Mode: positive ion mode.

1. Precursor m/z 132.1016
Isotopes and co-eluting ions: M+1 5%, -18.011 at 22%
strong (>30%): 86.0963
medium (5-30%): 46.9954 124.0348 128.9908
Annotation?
Ion C6H14NO2+, likely [M+H]+ of C6H13NO2; structure open. Class: Carboxylic acids and derivatives. RT 2.5 min. Energy setting: 50.
Peak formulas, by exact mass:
m/z 86.0963 C5H12N+ (loss of CH2O2)
Chance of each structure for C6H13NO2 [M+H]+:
Isoleucine, CCC(C)C(N)C(=O)O: 0.26
Leucine, CC(C)CC(N)C(=O)O: 0.03
other: 0.71

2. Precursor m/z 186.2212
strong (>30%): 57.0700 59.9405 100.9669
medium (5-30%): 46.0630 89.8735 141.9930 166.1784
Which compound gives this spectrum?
Ion formula probably C12H28N+. Some main peaks are unassigned, so the spectrum may be mixed. The spectrum may be mixed. RT 2.5 min. Energy setting: 50.

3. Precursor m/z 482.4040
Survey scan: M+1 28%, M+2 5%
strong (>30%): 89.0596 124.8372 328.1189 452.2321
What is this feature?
Ion formula C25H56NO7+; adduct and structure open. This scan alone may not settle the call. Some main peaks are unassigned, so the spectrum may be mixed. RT 2.5 min. Energy setting: 50.

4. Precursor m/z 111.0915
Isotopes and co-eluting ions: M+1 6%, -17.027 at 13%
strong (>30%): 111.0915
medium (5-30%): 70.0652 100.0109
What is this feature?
Ion formula C6H11N2+; adduct and structure open. This scan alone may not settle the call. RT 2.5 min. Energy setting: 50.
Peak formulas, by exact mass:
m/z 111.0915 C6H11N2+ precursor
m/z 70.0652 C4H8N+ (loss of C2H3N)

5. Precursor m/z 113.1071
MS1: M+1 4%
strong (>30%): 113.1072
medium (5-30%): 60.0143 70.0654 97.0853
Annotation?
Ion formula C6H13N2+; adduct and structure open. RT 2.5 min. Energy setting: 50.

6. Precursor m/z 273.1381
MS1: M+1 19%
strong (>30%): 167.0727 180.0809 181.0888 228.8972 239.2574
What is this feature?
Ion formula probably C19H17N2+. RT 2.5 min. Energy setting: 50.
Peak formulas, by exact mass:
m/z 181.0888 C13H11N+•
m/z 180.0809 C13H10N+ (loss of C6H7N)
m/z 167.0727 C12H9N+•

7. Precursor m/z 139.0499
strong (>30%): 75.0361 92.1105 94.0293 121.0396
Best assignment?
Ion C6H7N2O2+, likely [M+H]+ of C6H6N2O2; structure open. The spectrum may be mixed. RT 2.5 min. Energy setting: 50.
Peak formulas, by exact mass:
m/z 121.0396 C6H5N2O+ (loss of H2O)
m/z 94.0293 C5H4NO+ (loss of CH3NO)
Chance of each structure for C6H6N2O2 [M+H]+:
2-aminonicotinic acid, Nc1ncccc1C(=O)O: 0.25
Urocanic acid, O=C(O)C=Cc1cnc[nH]1: 0.08
Nicoxamat, O=C(NO)c1cccnc1: 0.07
other: 0.60

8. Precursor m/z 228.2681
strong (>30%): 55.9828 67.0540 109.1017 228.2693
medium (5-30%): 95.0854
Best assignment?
Ion formula probably C15H34N+. The spectrum may be mixed. RT 2.5 min. Energy setting: 50.

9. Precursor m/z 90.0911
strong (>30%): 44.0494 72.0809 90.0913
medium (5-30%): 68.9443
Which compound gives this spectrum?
Ion C4H12NO+, likely [M+H]+ of C4H11NO; structure open. The spectrum may be mixed. RT 2.5 min. Energy setting: 50.
Peak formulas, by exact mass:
m/z 90.0913 C4H12NO+ precursor
m/z 72.0809 C4H10N+ (loss of H2O)
m/z 44.0494 C2H6N+ (loss of C2H6O)
Chance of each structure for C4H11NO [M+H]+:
Dimethylethanolamine, CN(C)CCO: 0.30
2-(ethylamino)ethanol, CCNCCO: 0.07
other: 0.63

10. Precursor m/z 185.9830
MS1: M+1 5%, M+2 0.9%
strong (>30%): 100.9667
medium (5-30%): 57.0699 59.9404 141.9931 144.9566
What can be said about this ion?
Reads as inorganic or metal-containing ion. RT 2.5 min. Energy setting: 50.

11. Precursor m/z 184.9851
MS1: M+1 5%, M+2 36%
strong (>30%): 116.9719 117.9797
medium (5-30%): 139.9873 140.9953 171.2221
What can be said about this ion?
Reads as inorganic or metal-containing ion. RT 2.5 min. Energy setting: 50.

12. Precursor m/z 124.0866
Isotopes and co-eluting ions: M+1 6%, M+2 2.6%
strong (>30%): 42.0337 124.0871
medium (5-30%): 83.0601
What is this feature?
Ion C6H10N3+, likely [M+H]+ of C6H9N3; structure open. RT 2.5 min. Energy setting: 50.
Peak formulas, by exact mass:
m/z 124.0871 C6H10N3+ precursor
m/z 83.0601 C4H7N2+ (loss of C2H3N)
m/z 42.0337 C2H4N+ (loss of C4H6N2)
Chance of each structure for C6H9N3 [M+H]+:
2,4,6-trimethyl-1,3,5-triazine, Cc1nc(C)nc(C)n1: 0.19
other: 0.81

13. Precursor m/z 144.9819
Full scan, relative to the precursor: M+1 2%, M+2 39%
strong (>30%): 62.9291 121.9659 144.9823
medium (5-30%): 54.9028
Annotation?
Reads as inorganic or metal-containing ion. This scan alone may not settle the call. RT 2.6 min. Energy setting: 50.

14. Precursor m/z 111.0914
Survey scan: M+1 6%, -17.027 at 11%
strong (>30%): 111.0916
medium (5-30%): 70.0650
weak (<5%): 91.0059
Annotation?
Ion formula C6H11N2+; adduct and structure open. This scan alone may not settle the call. RT 2.6 min. Energy setting: 50.
Peak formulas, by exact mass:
m/z 111.0916 C6H11N2+ precursor
m/z 70.0650 C4H8N+ (loss of C2H3N)

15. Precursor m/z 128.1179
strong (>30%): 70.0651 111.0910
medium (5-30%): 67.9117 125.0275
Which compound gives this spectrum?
Ion C6H14N3+, likely [M+H]+ of C6H13N3; structure open. The spectrum may be mixed. RT 2.6 min. Energy setting: 50.
Peak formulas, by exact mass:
m/z 111.0910 C6H11N2+ (loss of NH3)
m/z 70.0651 C4H8N+ (loss of C2H6N2)

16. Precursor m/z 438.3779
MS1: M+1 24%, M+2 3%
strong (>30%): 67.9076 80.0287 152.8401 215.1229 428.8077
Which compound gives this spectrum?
Ion formula probably C23H52NO6+. This scan alone may not settle the call. Some main peaks are unassigned, so the spectrum may be mixed. RT 2.6 min. Energy setting: 50.

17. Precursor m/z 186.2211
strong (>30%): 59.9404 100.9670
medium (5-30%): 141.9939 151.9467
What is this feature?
Ion formula probably C12H28N+. Some main peaks are unassigned, so the spectrum may be mixed. The spectrum may be mixed. RT 2.6 min. Energy setting: 50.

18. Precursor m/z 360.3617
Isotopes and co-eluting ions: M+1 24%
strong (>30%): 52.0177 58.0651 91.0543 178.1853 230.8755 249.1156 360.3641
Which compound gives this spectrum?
[M]+ of C25H46N; a weak lead is Cetalkonium, CCCCCCCCCCCCCCCC[N+](C)(C)Cc1ccccc1 or something close to it. Class: Benzene and substituted derivatives. RT 2.6 min. Energy setting: 50.
Peak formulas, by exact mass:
m/z 360.3641 C25H46N+ precursor
m/z 91.0543 C7H7+
m/z 58.0651 C3H8N+
m/z 52.0177 C3H2N+
Chance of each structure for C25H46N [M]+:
Cetalkonium, CCCCCCCCCCCCCCCC[N+](C)(C)Cc1ccccc1: 0.56
other: 0.44

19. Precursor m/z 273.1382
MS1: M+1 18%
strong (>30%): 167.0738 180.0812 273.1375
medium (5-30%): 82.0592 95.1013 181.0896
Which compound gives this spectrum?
Ion formula C19H17N2+; adduct and structure open. This scan alone may not settle the call. RT 2.6 min. Energy setting: 50.
Peak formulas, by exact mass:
m/z 273.1375 C19H17N2+ precursor
m/z 180.0812 C13H10N+ (loss of C6H7N)
m/z 167.0738 C12H9N+•

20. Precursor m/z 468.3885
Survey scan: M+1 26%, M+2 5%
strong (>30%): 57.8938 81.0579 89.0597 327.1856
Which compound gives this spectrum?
Ion formula probably C24H54NO7+. This scan alone may not settle the call. RT 2.6 min. Energy setting: 50.

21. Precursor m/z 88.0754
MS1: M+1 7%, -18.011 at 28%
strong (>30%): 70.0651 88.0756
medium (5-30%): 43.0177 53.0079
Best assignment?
Ion C4H10NO+, likely [M+H]+ of C4H9NO; structure open. RT 2.6 min. Energy setting: 50.
Peak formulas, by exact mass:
m/z 88.0756 C4H10NO+ precursor
m/z 70.0651 C4H8N+ (loss of H2O)
m/z 43.0177 C2H3O+ (loss of C2H7N)
Chance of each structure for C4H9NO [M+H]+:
2-(1-Aziridinyl)ethanol, OCCN1CC1: 0.13
3-aminobut-3-en-2-ol, C=C(N)C(C)O: 0.04
(1-methylaziridin-2-yl)methanol, CN1CC1CO: 0.03
other: 0.80

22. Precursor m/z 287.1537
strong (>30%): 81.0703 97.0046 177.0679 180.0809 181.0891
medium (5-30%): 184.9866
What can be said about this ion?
Ion formula probably C20H19N2+. This scan alone may not settle the call. The spectrum may be mixed. RT 2.6 min. Energy setting: 50.
Peak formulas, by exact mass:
m/z 181.0891 C13H11N+•
m/z 180.0809 C13H10N+ (loss of C7H9N)
m/z 81.0703 C6H9+
Chance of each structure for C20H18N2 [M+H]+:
N-(benzhydrylideneamino)-N-methylaniline, CN(N=C(c1ccccc1)c1ccccc1)c1ccccc1: 0.17
other: 0.83

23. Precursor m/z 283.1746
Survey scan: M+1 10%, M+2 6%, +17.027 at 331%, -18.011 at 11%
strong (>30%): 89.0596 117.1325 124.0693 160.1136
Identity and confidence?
Ion formula C12H27O7+; adduct and structure open. This scan alone may not settle the call. Some main peaks are unassigned, so the spectrum may be mixed. RT 2.6 min. Energy setting: 50.

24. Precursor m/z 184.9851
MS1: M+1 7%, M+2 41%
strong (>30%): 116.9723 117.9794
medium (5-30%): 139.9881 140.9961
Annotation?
Reads as inorganic or metal-containing ion. RT 2.6 min. Energy setting: 50.

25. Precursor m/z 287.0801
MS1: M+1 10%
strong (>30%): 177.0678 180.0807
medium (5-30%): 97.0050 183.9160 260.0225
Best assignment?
Ion formula probably C9H21O6P2+. This scan alone may not settle the call. Some main peaks are unassigned, so the spectrum may be mixed. RT 2.6 min. Energy setting: 50.

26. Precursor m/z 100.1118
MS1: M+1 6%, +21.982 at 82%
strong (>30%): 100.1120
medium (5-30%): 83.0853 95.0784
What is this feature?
Ion formula C6H14N+; adduct and structure open. This scan alone may not settle the call. RT 2.6 min. Energy setting: 50.
Peak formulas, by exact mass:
m/z 100.1120 C6H14N+ precursor
m/z 83.0853 C6H11+ (loss of NH3)

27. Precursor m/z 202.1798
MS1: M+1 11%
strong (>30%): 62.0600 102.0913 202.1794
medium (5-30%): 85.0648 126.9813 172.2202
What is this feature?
Likely 4-Hydroxy-1-(2-hydroxyethyl)-2,2,6,6-tetramethylpiperidine, CC1(C)CC(O)CC(C)(C)N1CCO or a close isomer (C11H23NO2, [M+H]+). RT 2.6 min. Energy setting: 50.
Peak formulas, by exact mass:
m/z 202.1794 C11H24NO2+ precursor
m/z 102.0913 C5H12NO+ (loss of C6H12O)
m/z 85.0648 C5H9O+ (loss of C6H15NO)
m/z 62.0600 C2H8NO+ (loss of C9H16O)
Chance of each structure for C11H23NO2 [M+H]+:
4-Hydroxy-1-(2-hydroxyethyl)-2,2,6,6-tetramethylpiperidine, CC1(C)CC(O)CC(C)(C)N1CCO: 0.39
other: 0.61

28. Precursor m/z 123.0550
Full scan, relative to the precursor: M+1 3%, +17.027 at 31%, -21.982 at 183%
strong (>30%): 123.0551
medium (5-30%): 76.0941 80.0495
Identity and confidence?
Ion C6H7N2O+, likely [M+H]+ of C6H6N2O; structure open. This scan alone may not settle the call. RT 2.6 min. Energy setting: 50.
Peak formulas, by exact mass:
m/z 123.0551 C6H7N2O+ precursor
m/z 80.0495 C5H6N+ (loss of HNCO)
Chance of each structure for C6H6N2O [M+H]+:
Nicotinamide, NC(=O)c1cccnc1: 0.39
4H-pyrrolo[1,2-e][1,2,5]oxadiazine, C1=NOc2cccn2C1: 0.13
Isonicotinamide, NC(=O)c1ccncc1: 0.08
other: 0.40

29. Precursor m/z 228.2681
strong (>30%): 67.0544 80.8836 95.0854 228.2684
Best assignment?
Ion formula probably C15H34N+. The spectrum may be mixed. RT 2.6 min. Energy setting: 50.

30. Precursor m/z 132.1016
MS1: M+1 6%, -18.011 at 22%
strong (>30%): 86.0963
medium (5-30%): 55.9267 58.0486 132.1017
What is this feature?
Ion C6H14NO2+, likely [M+H]+ of C6H13NO2; structure open. Class: Carboxylic acids and derivatives. RT 2.6 min. Energy setting: 50.
Peak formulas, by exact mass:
m/z 132.1017 C6H14NO2+ precursor
m/z 86.0963 C5H12N+ (loss of CH2O2)
Chance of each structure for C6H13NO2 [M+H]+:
Isoleucine, CCC(C)C(N)C(=O)O: 0.20
Leucine, CC(C)CC(N)C(=O)O: 0.03
other: 0.77

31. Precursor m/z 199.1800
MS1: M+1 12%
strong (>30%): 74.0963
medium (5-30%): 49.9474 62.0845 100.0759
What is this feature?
Ion formula probably C11H23N2O+. Class: Organic carbonic acids and derivatives. RT 2.6 min. Energy setting: 50.
Peak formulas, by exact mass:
m/z 100.0759 C5H10NO+ (loss of C6H13N)
m/z 74.0963 C4H12N+ (loss of C7H11NO)
Chance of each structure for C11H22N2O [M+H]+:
3-cyclohexyl-1,1-diethylurea, CCN(CC)C(=O)NC1CCCCC1: 0.26
other: 0.74

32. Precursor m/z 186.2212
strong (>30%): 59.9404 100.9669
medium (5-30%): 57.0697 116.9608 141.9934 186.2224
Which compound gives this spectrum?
Ion formula probably C12H28N+. Some main peaks are unassigned, so the spectrum may be mixed. The spectrum may be mixed. RT 2.7 min. Energy setting: 50.

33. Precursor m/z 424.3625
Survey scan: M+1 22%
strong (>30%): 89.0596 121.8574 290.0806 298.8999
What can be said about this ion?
Ion formula probably C22H50NO6+. This scan alone may not settle the call. Some main peaks are unassigned, so the spectrum may be mixed. RT 2.7 min. Energy setting: 50.

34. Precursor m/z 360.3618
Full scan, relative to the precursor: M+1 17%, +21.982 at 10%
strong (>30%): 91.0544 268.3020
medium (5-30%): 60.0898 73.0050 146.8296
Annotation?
[M]+ of C25H46N; a weak lead is Cetalkonium, CCCCCCCCCCCCCCCC[N+](C)(C)Cc1ccccc1 or something close to it. RT 2.7 min. Energy setting: 50.

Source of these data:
MS platform: Thermo Orbitrap Exploris 240
Run details: run type: blank
Project: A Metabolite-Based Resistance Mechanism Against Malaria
